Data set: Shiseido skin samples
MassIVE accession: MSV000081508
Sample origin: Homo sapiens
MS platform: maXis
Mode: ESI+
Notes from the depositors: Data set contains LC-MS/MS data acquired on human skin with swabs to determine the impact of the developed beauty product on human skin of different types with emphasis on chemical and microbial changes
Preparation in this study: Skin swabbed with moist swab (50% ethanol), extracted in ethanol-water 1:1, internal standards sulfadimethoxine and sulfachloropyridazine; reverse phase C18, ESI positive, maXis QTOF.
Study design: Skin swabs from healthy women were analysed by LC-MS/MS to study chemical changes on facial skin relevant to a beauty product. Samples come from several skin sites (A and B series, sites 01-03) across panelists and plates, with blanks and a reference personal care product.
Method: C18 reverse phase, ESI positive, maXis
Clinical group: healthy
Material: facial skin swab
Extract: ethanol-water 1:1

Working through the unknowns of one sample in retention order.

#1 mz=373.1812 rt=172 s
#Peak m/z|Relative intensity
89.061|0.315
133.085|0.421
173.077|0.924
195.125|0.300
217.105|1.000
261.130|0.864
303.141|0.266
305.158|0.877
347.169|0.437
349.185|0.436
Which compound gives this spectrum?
Fragments with one fitting formula: 89.061 C4H9O2+. Commonly read as 89.061 (polyethylene glycol unit), though other structures fit.

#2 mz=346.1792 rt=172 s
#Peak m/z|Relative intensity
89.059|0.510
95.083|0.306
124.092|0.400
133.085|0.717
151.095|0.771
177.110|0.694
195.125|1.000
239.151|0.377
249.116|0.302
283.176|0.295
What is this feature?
Fragments with one fitting formula: 89.059 C4H9O2+. Commonly read as 89.059 (polyethylene glycol unit), though other structures fit.

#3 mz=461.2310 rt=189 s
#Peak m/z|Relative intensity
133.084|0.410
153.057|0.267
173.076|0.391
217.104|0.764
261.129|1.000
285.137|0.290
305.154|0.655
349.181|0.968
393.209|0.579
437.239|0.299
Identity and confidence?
Unknown.

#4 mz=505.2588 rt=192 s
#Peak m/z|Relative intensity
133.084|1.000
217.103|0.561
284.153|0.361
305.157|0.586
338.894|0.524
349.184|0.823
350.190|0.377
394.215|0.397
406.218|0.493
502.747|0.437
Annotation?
No annotation.

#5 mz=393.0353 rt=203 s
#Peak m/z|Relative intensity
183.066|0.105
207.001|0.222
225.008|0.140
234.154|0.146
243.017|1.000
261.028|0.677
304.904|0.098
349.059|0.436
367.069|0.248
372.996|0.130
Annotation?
Reads as metal adduct ion. Confidence 0.58.

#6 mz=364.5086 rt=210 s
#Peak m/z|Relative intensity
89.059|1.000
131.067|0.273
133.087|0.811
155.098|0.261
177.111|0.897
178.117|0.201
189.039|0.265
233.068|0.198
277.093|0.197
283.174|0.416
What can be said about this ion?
Fragments with one fitting formula: 89.059 C4H9O2+. Commonly read as 89.059 (polyethylene glycol unit), though other structures fit.

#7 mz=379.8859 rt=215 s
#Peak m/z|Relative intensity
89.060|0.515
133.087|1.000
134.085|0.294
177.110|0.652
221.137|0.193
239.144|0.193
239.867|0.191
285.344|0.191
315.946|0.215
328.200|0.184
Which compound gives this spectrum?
Fragments with one fitting formula: 89.060 C4H9O2+. Commonly read as 89.060 (polyethylene glycol unit), though other structures fit.

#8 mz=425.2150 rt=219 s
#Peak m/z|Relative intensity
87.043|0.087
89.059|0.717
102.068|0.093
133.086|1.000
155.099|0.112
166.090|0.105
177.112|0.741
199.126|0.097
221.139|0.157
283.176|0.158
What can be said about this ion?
Fragments with one fitting formula: 89.059 C4H9O2+, 87.043 C4H7O2+. Commonly read as 89.059 (polyethylene glycol unit), though other structures fit.

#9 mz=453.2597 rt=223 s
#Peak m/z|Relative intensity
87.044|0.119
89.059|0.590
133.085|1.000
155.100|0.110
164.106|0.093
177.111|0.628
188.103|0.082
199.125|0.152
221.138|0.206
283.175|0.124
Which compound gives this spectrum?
Tentative formulas, best first: C21H42O8P+, score 0.40. Fragments with one fitting formula: 89.059 C4H9O2+, 87.044 C4H7O2+. Commonly read as 89.059 (polyethylene glycol unit), though other structures fit.

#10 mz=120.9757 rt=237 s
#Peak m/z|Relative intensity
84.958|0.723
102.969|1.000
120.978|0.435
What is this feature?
Reads as inorganic or metal-containing ion. This scan alone may not settle the call. Confidence 0.51.

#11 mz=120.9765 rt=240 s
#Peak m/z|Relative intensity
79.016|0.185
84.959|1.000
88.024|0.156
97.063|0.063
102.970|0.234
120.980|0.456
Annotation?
Reads as inorganic or metal-containing ion. This scan alone may not settle the call. Confidence 0.59.

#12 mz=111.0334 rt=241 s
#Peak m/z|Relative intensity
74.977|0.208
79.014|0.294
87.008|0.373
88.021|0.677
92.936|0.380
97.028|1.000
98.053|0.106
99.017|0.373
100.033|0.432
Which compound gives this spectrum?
Unknown.

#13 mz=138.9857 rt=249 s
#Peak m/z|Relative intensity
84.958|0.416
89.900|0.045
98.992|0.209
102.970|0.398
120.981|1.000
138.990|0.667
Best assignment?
Reads as inorganic or metal-containing ion. This scan alone may not settle the call. Confidence 0.75.

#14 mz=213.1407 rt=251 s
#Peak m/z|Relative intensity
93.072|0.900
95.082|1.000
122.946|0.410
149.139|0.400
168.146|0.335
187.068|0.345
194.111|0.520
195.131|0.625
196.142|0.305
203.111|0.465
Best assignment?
Neutral losses: H2O to 195.131. Fragments with one fitting formula: 149.139 C5H17N4O+, 93.072 C7H9+.

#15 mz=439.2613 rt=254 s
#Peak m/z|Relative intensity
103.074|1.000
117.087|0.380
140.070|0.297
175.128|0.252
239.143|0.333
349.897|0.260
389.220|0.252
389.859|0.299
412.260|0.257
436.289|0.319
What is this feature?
No confident match or formula.

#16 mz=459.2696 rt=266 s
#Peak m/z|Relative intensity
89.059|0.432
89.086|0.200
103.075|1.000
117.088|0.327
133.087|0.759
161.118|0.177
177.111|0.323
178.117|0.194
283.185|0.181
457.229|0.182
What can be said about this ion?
Tentative composition C20H44O9P+. Confidence 0.58.
Structure candidates for C20H43O9P [M+H]+, most likely first: CCCCCCCCCCOCCOCCOCCOCCOCCOP(=O)(O)O, p=0.38; not listed, p=0.62
Peak assignments: 89.059: C4H9O2+; 103.075: C5H11O2+; 133.087: C6H13O3+; 161.118: C8H17O3+; 177.111: C8H17O4+

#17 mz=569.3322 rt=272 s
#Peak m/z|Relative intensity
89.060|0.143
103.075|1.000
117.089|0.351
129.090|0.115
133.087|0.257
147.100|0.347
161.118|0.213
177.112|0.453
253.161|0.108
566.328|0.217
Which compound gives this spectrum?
Fragments with one fitting formula: 89.060 C4H9O2+.

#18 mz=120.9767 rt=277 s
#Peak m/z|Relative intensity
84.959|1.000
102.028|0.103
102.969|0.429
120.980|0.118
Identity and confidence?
Reads as inorganic or metal-containing ion. This scan alone may not settle the call. Confidence 0.73.

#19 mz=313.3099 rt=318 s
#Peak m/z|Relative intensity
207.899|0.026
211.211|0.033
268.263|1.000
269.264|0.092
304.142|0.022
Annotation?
Tentative composition C20H41O2+. This scan alone may not settle the call.

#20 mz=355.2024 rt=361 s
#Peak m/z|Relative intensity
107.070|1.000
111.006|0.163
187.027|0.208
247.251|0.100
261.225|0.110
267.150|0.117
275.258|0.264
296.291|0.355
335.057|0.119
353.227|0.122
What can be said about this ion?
Fragments with one fitting formula: 107.070 C4H11O3+.

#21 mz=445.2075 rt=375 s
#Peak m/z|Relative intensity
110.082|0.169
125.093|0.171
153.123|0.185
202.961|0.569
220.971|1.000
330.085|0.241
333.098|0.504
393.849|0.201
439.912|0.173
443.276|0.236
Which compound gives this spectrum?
Unassigned.

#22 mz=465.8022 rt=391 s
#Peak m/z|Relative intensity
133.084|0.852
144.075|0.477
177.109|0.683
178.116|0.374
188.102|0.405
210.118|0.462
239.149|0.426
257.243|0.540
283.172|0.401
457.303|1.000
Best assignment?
Unknown.

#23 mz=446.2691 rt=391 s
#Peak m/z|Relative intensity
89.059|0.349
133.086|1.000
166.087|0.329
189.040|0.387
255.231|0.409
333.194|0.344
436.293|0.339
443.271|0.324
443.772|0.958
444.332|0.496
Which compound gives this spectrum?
Fragments with one fitting formula: 89.059 C4H9O2+. Commonly read as 89.059 (polyethylene glycol unit), though other structures fit.

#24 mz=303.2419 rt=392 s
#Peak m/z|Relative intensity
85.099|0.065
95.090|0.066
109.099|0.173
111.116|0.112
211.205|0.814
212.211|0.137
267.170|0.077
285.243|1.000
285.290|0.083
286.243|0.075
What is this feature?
Fragments with one fitting formula: 111.116 C8H15+.

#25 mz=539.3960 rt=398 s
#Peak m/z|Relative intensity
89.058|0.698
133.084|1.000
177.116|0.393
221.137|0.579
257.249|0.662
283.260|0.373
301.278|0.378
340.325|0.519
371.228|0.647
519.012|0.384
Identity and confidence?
Fragments with one fitting formula: 89.058 C4H9O2+. Commonly read as 89.058 (polyethylene glycol unit), though other structures fit.

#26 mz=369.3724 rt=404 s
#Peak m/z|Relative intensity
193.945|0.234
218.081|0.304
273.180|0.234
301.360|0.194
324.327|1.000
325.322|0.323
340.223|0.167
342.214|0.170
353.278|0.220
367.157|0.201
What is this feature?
Tentative composition C24H49O2+. This ion alone may not settle the call.

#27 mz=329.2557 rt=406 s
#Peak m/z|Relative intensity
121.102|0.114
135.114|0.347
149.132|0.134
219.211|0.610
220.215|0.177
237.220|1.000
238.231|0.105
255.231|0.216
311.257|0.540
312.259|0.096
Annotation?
Fragments with one fitting formula: 121.102 C9H13+.

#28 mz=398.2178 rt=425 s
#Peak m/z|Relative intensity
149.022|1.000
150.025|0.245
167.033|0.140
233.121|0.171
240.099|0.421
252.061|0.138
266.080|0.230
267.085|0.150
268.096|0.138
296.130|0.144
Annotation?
Tentative formulas, best first: C20H32NO7+, score 0.49.

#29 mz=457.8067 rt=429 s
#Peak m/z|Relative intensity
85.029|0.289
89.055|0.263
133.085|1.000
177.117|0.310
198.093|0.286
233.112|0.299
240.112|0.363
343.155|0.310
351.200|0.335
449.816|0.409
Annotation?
Fragments with one fitting formula: 85.029 C4H5O2+.

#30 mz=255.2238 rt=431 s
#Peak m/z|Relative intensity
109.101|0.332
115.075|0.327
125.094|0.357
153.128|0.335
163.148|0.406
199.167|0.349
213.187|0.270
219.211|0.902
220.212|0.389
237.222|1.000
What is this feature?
Not annotated.
